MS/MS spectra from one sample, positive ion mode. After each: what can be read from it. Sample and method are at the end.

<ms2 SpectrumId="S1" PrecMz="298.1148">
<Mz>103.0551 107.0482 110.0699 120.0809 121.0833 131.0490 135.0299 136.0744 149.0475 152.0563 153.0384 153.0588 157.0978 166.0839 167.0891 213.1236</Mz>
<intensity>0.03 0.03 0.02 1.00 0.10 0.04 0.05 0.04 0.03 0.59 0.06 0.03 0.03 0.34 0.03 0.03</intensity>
<ann>"" "" "" "C8H10N+" "" "" "" "" "" "C5H6N5O+" "" "" "" "" "" ""</ann>
</ms2>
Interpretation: Ion formula probably C11H16N5O5+. It comes off at 31 s.

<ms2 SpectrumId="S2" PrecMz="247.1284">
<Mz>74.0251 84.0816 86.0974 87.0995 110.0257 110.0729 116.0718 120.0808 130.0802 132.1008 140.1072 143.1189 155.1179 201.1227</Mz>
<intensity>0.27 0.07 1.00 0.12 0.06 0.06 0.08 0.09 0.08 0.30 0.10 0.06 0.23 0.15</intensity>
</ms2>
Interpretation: Mass differences fit CH2O2 to 201.1227. By mass alone: 155.1179 C8H15N2O+, 140.1072 C8H14NO+. It comes off at 46 s.

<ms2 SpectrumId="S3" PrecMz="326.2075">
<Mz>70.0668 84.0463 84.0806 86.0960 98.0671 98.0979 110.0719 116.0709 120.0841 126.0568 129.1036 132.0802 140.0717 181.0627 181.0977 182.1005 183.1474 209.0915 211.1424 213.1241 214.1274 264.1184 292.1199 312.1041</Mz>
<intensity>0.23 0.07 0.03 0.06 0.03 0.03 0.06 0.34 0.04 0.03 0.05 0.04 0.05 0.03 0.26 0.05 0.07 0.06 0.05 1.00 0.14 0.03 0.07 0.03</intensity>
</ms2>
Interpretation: By mass alone: 116.0709 C5H10NO2+, 86.0960 C5H12N+. Candidate ion formulas, none certain: C16H28N3O4+ 0.31. It comes off at 46 s.

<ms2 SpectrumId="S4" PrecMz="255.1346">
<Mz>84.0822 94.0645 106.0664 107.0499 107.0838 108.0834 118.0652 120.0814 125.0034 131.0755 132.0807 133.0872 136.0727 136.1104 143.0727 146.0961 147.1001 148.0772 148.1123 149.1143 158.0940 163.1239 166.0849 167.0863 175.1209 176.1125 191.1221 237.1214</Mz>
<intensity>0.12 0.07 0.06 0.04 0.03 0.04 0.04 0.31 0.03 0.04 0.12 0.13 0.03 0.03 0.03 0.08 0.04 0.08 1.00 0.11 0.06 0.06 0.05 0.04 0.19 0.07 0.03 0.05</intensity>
<ann>"" "C6H8N+" "" "" "" "" "" "C8H10N+" "" "" "C9H10N+" "" "" "" "" "C10H12N+" "" "" "C10H14N+" "" "" "C10H15N2+" "" "" "" "" "" ""</ann>
</ms2>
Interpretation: C12H19N2O4+; most likely C12H18N2O4 as [M+H]+. No structure assigned. It comes off at 48 s.
Chance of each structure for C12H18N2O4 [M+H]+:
- pyrraline, NC(CCCCn1c(C=O)ccc1CO)C(=O)O (30%)
- none of these (70%)

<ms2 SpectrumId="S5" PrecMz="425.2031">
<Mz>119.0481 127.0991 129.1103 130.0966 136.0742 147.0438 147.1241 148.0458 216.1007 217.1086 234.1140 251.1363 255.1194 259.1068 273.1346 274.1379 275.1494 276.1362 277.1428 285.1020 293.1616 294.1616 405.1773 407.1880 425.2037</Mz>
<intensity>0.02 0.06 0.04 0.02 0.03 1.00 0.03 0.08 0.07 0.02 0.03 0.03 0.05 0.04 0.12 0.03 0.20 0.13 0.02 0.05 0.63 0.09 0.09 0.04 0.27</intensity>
<ann>"" "" "" "" "" "C9H7O2+" "" "" "" "" "" "" "C8H19N2O7+" "C14H15N2O3+" "" "" "" "" "" "" "C14H21N4O3+" "C18H20N3O+" "" "" "C19H29N4O7+ precursor"</ann>
</ms2>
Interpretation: C19H29N4O7+; most likely C19H28N4O7 as [M+H]+. No structure assigned. It comes off at 60 s.

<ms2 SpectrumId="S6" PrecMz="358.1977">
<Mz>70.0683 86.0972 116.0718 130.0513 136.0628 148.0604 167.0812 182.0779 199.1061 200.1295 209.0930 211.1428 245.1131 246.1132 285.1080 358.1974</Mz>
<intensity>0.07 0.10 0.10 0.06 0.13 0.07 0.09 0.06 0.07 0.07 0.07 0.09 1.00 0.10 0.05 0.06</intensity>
<ann>"" "C5H12N+" "" "" "C7H8N2O+•" "C5H10NO4+" "C8H11N2O2+" "C4H12N3O5+" "" "" "C10H13N2O3+" "" "C10H17N2O5+" "C14H16NO3+" "C12H17N2O6+" "C16H28N3O6+ precursor"</ann>
</ms2>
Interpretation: Tentatively Ile-Pro-Glu, CCC(C)C(N)C(=O)N1CCCC1C(=O)NC(CCC(=O)O)C(=O)O or a related isomer (C16H27N3O6, [M+H]+). It comes off at 61 s.
Chance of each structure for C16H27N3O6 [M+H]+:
- Ile-Pro-Glu, CCC(C)C(N)C(=O)N1CCCC1C(=O)NC(CCC(=O)O)C(=O)O (22%)
- Leu-Pro-Glu, CC(C)CC(N)C(=O)N1CCCC1C(=O)NC(CCC(=O)O)C(=O)O (17%)
- none of these (61%)

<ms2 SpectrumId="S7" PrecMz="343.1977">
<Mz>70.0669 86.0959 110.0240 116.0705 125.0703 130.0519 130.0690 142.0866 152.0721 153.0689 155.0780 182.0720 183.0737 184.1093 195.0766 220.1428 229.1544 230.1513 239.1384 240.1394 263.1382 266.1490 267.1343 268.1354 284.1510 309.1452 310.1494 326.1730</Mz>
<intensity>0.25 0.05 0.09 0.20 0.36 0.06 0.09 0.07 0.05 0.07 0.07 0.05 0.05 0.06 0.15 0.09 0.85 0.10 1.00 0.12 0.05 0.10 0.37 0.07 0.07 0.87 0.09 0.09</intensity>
<ann>"" "C5H12N+" "C5H4NO2+" "C5H10NO2+" "C6H9N2O+" "" "" "C7H12NO2+" "" "" "" "C11H8N3+" "" "" "C9H11N2O3+" "" "C11H21N2O3+" "" "C12H19N2O3+" "" "C14H19N2O3+" "C13H20N3O3+" "C13H19N2O4+" "" "" "" "" ""</ann>
</ms2>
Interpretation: Ion formula probably C15H27N4O5+. It comes off at 62 s.

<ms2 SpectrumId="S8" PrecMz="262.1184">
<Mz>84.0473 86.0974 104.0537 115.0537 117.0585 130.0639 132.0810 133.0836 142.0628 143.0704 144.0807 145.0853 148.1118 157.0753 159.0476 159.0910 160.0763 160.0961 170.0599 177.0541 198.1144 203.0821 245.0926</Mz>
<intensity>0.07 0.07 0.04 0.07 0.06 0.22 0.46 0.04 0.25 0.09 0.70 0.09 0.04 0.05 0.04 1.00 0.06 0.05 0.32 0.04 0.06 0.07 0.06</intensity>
<ann>"" "C5H12N+" "" "C9H7+" "" "" "C9H10N+" "" "" "C7H11O3+" "C10H10N+" "" "" "C10H9N2+" "" "C10H11N2+" "C10H10NO+" "" "C11H8NO+" "" "" "C11H11N2O2+" "C13H13N2O3+"</ann>
</ms2>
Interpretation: Likely Trp-gly, NC(Cc1c[nH]c2ccccc12)C(=O)NCC(=O)O or a close isomer (C13H15N3O3, [M+H]+). It comes off at 64 s.
Chance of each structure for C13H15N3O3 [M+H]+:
- Trp-gly, NC(Cc1c[nH]c2ccccc12)C(=O)NCC(=O)O (87%)
- none of these (13%)

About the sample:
Source given for the study: food fermentation metagenome
Acquired on: maXis
Preparation in this study: Standard ethanol extraction; C18 reversed-phase UHPLC, Bruker maXis Impact QTOF, positive polarity LC-MS/MS.
This injection: extract: ethanol; method: C18 RP-UHPLC, positive polarity, maXis Impact; food category: Yeast; material: Belgian Abbey Yeast
Title: GFOP - Food - Plate18 fermentedLQ
